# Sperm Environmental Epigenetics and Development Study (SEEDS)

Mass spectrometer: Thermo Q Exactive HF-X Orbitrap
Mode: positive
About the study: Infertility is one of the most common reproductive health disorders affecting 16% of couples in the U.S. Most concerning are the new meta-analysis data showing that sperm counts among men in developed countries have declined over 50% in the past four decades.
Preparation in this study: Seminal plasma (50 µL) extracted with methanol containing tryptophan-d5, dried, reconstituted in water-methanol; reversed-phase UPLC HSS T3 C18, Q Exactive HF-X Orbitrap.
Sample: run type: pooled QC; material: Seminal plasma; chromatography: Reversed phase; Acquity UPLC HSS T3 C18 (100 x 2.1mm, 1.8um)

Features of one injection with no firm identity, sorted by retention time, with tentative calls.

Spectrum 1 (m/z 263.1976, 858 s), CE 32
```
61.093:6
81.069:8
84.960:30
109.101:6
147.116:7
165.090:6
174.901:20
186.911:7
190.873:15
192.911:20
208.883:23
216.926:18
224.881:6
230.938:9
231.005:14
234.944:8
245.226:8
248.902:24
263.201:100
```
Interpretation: Reads as inorganic or metal-containing ion. The spectrum may be mixed.

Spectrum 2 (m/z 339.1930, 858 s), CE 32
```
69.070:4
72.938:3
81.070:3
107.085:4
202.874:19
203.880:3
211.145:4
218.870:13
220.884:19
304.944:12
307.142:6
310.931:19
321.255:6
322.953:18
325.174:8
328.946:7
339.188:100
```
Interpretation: By mass alone: 107.085 C8H11+, 81.070 C6H9+, 69.070 C5H9+. The spectrum may be mixed.

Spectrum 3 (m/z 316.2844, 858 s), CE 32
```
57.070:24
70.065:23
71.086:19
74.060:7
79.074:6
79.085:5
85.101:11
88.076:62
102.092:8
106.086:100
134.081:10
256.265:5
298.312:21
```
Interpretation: Ion C18H38NO3+, likely [M+H]+ of C18H37NO3; structure open. The spectrum may be mixed.
Fragment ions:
  57.070: C4H9+
  70.065: C4H8N+
  71.086: C5H11+
  74.060: C3H8NO+
  85.101: C6H13+
  88.076: C4H10NO+
  102.092: C5H12NO+
  106.086: C4H12NO2+
  134.081: C5H12NO3+
Candidates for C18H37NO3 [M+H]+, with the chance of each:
  N,N-bis(2-hydroxyethyl)tetradecanamide, CCCCCCCCCCCCCC(=O)N(CCO)CCO, p=0.25
  not listed, p=0.75

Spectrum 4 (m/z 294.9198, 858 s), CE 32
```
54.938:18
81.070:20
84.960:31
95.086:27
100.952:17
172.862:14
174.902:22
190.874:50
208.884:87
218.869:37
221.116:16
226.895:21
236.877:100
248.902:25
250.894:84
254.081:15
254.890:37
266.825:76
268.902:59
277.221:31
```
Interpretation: Reads as inorganic or metal-containing ion. The spectrum may be mixed.

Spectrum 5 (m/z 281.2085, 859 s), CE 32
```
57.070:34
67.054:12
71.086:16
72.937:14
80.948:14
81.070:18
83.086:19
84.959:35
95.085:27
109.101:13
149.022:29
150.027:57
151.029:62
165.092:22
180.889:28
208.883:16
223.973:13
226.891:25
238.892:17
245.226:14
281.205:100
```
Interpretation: By mass alone: 83.086 C6H11+, 81.070 C6H9+, 71.086 C5H11+, 67.054 C5H7+, 57.070 C4H9+. The spectrum may be mixed.

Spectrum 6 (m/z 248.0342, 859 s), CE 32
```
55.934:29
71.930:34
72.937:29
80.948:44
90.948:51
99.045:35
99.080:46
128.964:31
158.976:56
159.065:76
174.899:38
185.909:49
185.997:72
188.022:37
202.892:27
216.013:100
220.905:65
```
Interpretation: Reads as inorganic or metal-containing ion.

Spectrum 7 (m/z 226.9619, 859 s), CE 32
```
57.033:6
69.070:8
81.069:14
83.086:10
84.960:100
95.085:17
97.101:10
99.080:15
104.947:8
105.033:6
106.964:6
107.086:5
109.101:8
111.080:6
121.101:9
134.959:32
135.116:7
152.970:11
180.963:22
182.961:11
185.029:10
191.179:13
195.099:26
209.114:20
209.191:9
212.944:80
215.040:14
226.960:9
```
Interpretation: Unassigned. The spectrum may be mixed.

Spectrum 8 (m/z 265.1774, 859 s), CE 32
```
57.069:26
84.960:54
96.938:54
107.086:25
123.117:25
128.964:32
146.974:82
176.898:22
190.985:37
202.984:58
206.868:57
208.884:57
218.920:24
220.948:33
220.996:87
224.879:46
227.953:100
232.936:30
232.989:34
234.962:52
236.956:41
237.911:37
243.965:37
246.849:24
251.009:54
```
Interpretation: By mass alone: 123.117 C9H15+, 57.069 C4H9+. The spectrum may be mixed.

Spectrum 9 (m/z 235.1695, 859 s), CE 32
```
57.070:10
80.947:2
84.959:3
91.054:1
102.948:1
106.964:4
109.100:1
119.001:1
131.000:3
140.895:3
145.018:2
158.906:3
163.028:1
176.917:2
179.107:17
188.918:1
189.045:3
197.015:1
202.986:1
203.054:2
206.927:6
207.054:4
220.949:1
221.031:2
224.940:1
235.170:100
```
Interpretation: The ion is C15H23O2+.

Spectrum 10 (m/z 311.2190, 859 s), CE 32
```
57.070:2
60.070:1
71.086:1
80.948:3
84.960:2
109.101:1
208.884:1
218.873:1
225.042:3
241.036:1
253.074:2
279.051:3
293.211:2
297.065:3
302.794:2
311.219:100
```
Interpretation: Tentative composition C16H32NaO4+. This scan alone may not settle the call.

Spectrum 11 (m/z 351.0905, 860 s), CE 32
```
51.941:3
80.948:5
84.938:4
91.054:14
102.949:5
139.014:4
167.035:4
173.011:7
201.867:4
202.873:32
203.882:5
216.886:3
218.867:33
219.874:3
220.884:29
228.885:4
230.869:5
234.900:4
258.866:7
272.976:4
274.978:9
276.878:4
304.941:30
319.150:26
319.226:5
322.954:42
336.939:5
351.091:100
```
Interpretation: By mass alone: 139.014 C5H3N2O3+, 91.054 C7H7+. The spectrum may be mixed.

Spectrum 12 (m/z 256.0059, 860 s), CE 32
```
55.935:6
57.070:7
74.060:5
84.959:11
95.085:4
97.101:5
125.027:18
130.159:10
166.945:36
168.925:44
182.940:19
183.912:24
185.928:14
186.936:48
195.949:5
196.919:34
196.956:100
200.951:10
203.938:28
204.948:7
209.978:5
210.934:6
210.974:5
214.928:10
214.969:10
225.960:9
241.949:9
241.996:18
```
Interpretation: Reads as inorganic or metal-containing ion.

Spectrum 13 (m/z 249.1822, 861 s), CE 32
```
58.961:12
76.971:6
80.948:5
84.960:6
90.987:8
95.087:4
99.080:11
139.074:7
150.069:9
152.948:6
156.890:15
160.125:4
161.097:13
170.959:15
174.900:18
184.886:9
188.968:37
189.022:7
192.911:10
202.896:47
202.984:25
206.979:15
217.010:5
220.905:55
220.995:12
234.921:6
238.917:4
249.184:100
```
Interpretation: Reads as inorganic or metal-containing ion. The spectrum may be mixed.

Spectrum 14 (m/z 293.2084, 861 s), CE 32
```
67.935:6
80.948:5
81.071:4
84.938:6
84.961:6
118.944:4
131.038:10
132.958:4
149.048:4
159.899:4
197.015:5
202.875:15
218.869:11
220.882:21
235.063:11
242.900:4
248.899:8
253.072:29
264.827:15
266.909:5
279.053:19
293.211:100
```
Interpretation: Reads as inorganic or metal-containing ion. This scan alone may not settle the call. The spectrum may be mixed.

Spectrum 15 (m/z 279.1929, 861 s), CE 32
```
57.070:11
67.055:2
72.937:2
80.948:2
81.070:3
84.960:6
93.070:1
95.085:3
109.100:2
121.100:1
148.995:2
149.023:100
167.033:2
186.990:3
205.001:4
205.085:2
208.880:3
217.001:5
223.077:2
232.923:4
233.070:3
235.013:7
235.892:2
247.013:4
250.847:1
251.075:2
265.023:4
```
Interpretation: The ion is C15H28NaO3+. This ion alone may not settle the call. The spectrum may be mixed.

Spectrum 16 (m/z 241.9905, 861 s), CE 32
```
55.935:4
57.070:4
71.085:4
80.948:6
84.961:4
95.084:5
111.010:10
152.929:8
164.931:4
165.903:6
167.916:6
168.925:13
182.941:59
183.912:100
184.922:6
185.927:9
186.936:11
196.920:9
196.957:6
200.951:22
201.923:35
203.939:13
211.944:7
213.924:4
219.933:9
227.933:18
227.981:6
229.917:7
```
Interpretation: Reads as inorganic or metal-containing ion.

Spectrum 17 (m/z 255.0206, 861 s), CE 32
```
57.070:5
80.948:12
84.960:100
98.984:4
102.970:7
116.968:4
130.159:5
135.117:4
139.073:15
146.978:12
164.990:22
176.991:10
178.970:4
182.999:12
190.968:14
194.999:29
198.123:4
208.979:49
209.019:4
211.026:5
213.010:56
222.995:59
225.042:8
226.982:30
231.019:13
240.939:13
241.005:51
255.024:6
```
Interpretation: Reads as calcium adduct ion (CaC6H15O6S+). The spectrum may be mixed.

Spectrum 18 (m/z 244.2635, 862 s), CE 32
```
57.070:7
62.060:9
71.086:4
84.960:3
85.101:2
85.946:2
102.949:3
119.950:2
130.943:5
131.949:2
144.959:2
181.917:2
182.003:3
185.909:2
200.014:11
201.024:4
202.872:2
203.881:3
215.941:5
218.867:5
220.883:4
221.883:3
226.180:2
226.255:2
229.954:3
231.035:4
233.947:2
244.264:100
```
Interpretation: Ion C15H34NO+, likely [M+H]+ of C15H33NO; structure open.

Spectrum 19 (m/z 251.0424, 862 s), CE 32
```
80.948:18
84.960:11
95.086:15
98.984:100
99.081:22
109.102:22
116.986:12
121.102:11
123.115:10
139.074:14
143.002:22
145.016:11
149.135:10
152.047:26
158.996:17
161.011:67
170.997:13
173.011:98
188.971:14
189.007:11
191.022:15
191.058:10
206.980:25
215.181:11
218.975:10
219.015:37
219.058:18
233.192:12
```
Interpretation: Reads as metal adduct ion. The spectrum may be mixed.
